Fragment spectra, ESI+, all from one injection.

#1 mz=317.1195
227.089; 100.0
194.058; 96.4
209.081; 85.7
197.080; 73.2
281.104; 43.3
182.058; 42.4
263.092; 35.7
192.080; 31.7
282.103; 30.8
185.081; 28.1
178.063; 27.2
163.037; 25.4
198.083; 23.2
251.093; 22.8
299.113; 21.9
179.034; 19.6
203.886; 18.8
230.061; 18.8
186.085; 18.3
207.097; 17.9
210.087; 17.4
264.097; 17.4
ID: Best ion formula, uncertain: C14H21O8+. May be an in-source fragment. Confidence 0.57. RT = 2.3 min.
Annotated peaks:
  163.037 = C9H7O3+ (loss of C5H14O5)
  185.081 = C9H13O4+ (loss of C5H8O4)
  197.080 = C10H13O4+ (loss of C4H8O4)
  209.081 = C11H13O4+ (loss of C3H8O4)
  227.089 = C11H15O5+ (loss of C3H6O3)
  251.093 = C13H15O5+ (loss of CH6O3)
  263.092 = C14H15O5+ (loss of 3 H2O)
  281.104 = C14H17O6+ (loss of 2 H2O)
  299.113 = C14H19O7+ (loss of H2O)

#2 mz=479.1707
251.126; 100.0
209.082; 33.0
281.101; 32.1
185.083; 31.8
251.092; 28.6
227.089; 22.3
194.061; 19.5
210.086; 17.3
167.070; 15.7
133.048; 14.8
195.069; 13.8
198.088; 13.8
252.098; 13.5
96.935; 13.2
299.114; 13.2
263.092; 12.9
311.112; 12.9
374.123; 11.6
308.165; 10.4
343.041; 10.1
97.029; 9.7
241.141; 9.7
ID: Tentatively Kelampayoside A, COc1cc(OC2OC(COC3OCC(O)(CO)C3O)C(O)C(O)C2O)cc(OC)c1OC or a related isomer (C20H30O13, [M+H]+). This scan alone may not settle the call. Confidence 0.53. RT = 2.3 min.
Ranked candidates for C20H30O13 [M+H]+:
  Kelampayoside A, COc1cc(OC2OC(COC3OCC(O)(CO)C3O)C(O)C(O)C2O)cc(OC)c1OC: 11%
  COc1cc(OC2OC(COC3OCC(O)C(O)C3O)C(O)C(O)C2O)cc(OC)c1OC: 4%
  other: 85%
Annotated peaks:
  97.029 = C5H5O2+
  167.070 = C9H11O3+
  185.083 = C9H13O4+
  209.082 = C11H13O4+
  227.089 = C11H15O5+
  251.092 = C13H15O5+
  251.126 = C14H19O4+
  263.092 = C14H15O5+
  281.101 = C14H17O6+ (loss of C6H14O7)
  299.114 = C14H19O7+ (loss of C6H12O6)
  311.112 = C15H19O7+ (loss of C5H12O6)

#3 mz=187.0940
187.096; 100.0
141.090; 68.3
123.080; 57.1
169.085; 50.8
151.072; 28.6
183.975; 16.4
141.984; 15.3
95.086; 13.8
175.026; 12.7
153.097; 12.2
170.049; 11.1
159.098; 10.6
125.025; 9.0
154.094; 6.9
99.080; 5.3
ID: Likely formula C9H14O4 ([M+H]+, ion C9H15O4+). Confidence 0.89. RT = 2.4 min.
Annotated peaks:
  95.086 = C7H11+ (loss of C2H4O4)
  99.080 = C6H11O+ (loss of C3H4O3)
  123.080 = C8H11O+ (loss of CH2O2 + H2O)
  125.025 = C6H5O3+ (loss of C3H10O)
  141.090 = C8H13O2+ (loss of CH2O2)
  169.085 = C9H13O3+ (loss of H2O)
  187.096 = C9H15O4+ precursor

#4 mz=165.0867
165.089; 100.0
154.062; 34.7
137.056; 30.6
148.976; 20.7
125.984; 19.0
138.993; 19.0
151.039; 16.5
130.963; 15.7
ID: Best ion formula, uncertain: C8H14NaO2+. This scan alone may not settle the call. RT = 2.4 min

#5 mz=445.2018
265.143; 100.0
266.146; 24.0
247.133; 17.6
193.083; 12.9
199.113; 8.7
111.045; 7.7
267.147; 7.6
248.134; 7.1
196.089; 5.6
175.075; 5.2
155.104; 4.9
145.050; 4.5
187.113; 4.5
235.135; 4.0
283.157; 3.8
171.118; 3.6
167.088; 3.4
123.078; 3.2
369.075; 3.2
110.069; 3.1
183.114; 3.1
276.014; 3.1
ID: Ion formula C21H33O10+; adduct and structure open. This scan alone may not settle the call. Confidence 0.93. RT = 2.5 min.
Ranked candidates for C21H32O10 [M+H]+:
  dihydrophaseic acid 4-O-glucoside, CC(C=CC1(O)C2(C)COC1(C)CC(OC1OC(CO)C(O)C(O)C1O)C2)=CC(=O)O: 17%
  other: 83%
Annotated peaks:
  111.045 = C6H7O2+
  145.050 = C6H9O4+
  175.075 = C11H11O2+
  187.113 = C13H15O+
  199.113 = C14H15O+
  235.135 = C14H19O3+
  247.133 = C15H19O3+ (loss of C6H14O7)
  265.143 = C15H21O4+ (loss of C6H12O6)

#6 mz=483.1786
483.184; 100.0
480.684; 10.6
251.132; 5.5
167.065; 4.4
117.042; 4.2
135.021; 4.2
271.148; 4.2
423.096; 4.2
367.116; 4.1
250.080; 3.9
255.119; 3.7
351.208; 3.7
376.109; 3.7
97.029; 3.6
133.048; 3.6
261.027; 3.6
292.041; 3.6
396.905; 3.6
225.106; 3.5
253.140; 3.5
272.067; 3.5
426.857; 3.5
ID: Best ion formula, uncertain: C21H32NaO11+. This ion alone may not settle the call. RT = 2.6 min

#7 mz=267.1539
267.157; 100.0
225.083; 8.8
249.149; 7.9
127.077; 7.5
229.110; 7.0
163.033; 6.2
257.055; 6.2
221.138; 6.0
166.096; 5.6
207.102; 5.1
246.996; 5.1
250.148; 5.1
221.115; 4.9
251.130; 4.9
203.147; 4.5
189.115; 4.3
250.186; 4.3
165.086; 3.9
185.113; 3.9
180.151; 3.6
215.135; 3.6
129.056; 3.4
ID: Best ion formula, uncertain: C13H24NaO4+. This scan alone may not settle the call. RT = 2.6 min

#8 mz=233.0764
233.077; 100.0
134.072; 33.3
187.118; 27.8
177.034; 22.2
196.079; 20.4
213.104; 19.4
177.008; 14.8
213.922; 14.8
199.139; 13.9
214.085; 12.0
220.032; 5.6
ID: Best ion formula, uncertain: C11H14NaO4+. This ion alone may not settle the call. RT = 2.6 min

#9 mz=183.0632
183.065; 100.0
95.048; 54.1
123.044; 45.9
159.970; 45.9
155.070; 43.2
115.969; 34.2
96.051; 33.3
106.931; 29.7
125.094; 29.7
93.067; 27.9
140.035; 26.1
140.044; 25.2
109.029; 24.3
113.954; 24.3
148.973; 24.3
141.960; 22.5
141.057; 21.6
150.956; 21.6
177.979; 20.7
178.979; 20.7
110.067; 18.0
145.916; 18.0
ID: Best ion formula, uncertain: C9H11O4+. Some main peaks are unassigned, so the spectrum may be mixed. RT = 2.6 min

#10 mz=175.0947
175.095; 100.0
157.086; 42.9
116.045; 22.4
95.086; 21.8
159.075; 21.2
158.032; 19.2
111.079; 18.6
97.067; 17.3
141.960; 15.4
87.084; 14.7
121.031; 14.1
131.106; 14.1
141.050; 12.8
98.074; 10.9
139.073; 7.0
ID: Ion formula C8H15O4+; adduct and structure open. This scan alone may not settle the call. RT = 2.7 min

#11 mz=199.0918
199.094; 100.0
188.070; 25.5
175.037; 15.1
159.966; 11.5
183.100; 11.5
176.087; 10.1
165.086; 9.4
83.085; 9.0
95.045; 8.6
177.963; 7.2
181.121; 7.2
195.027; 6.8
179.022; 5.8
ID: Best ion formula, uncertain: C8H16NaO4+. This ion alone may not settle the call. RT = 2.7 min

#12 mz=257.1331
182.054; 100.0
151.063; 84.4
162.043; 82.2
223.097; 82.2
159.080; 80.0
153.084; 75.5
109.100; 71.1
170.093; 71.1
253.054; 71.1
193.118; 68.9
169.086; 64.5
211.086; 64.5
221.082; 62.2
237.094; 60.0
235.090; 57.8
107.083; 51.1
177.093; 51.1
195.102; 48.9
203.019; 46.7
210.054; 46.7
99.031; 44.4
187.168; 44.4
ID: Best ion formula, uncertain: C11H22NaO5+. This ion alone may not settle the call. RT = 2.7 min

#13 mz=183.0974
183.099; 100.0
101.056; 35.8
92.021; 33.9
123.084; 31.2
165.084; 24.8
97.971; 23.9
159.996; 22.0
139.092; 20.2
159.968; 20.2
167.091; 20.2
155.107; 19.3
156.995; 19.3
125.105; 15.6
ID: Best ion formula, uncertain: C8H16NaO3+. This ion alone may not settle the call. Some main peaks are unassigned, so the spectrum may be mixed. RT = 2.7 min

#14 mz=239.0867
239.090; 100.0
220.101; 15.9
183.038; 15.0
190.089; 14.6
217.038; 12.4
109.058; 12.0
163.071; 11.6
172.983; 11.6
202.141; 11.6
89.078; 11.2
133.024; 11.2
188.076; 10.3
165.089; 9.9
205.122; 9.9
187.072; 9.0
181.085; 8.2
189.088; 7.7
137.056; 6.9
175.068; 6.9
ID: Best ion formula, uncertain: C10H16NaO5+. This ion alone may not settle the call. RT = 2.7 min

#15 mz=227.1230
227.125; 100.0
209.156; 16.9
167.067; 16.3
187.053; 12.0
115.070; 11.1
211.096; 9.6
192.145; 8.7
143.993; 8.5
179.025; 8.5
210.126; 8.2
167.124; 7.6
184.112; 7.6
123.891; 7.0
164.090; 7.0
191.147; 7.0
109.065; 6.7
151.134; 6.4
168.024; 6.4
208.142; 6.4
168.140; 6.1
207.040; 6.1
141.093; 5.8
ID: Best ion formula, uncertain: C10H20NaO4+. This ion alone may not settle the call. RT = 2.7 min

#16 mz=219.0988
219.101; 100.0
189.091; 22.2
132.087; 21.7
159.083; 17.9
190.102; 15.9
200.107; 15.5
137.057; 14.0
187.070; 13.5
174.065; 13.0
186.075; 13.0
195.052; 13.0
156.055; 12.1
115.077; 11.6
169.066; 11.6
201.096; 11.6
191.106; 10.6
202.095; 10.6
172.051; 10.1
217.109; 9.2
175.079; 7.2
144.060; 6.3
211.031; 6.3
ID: Ion formula C13H15O3+; adduct and structure open. This scan alone may not settle the call. RT = 2.7 min

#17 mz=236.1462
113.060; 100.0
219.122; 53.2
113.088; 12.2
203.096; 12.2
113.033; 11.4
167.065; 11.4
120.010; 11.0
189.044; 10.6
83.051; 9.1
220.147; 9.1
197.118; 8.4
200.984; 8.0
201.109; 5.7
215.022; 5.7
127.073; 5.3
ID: Ion formula C10H22NO5+; adduct and structure open. This scan alone may not settle the call. Confidence 0.93. RT = 2.8 min.
Annotated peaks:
  83.051 = C5H7O+ (loss of C5H15NO4)
  113.060 = C6H9O2+ (loss of C4H13NO3)
  219.122 = C10H19O5+ (loss of NH3)

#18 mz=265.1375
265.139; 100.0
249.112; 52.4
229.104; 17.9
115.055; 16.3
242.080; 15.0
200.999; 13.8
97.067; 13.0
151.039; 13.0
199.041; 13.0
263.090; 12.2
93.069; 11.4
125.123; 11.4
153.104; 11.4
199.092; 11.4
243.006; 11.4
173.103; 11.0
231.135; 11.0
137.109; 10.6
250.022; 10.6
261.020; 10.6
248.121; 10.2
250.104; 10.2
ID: Best ion formula, uncertain: C13H22NaO4+. This ion alone may not settle the call. RT = 2.9 min

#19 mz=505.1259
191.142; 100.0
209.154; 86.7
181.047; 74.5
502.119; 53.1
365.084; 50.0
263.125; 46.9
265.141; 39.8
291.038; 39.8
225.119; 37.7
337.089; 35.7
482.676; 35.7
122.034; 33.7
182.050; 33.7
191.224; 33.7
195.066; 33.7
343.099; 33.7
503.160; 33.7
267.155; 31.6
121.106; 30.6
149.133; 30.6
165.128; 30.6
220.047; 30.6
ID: Likely formula C22H26O12 ([M+Na]+, ion C22H26NaO12+). This ion alone may not settle the call. Confidence 0.71. RT = 2.9 min.
Annotated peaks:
  149.133 = C11H17+
  165.128 = C11H17O+
  181.047 = C7H10NaO4+
  195.066 = C10H11O4+
  209.154 = C13H21O2+
  291.038 = C10H11O10+

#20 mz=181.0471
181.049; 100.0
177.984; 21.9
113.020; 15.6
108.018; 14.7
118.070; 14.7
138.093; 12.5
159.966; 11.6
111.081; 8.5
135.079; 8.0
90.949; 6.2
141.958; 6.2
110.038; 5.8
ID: Best ion formula, uncertain: C9H9O4+. This scan alone may not settle the call. RT = 2.9 min

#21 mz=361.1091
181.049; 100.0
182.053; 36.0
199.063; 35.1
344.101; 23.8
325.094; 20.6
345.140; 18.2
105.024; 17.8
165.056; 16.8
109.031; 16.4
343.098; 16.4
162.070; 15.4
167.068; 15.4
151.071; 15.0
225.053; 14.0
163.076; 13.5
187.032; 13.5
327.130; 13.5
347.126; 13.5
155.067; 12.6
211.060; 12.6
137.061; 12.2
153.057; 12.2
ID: Best ion formula, uncertain: C15H21O10+. This scan alone may not settle the call. Some main peaks are unassigned, so the spectrum may be mixed. RT = 2.9 min

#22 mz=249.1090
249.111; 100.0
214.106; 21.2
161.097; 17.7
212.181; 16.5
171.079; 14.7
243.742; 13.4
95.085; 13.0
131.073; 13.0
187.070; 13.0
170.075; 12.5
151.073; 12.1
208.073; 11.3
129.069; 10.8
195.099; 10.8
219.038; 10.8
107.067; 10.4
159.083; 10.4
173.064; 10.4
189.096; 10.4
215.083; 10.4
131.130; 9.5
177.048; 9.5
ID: Best ion formula, uncertain: C14H17O4+. This scan alone may not settle the call. RT = 2.9 min

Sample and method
MS platform: maXis
Run type: blank
Method: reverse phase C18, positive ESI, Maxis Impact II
Data set: Lululemon clothes study
Repository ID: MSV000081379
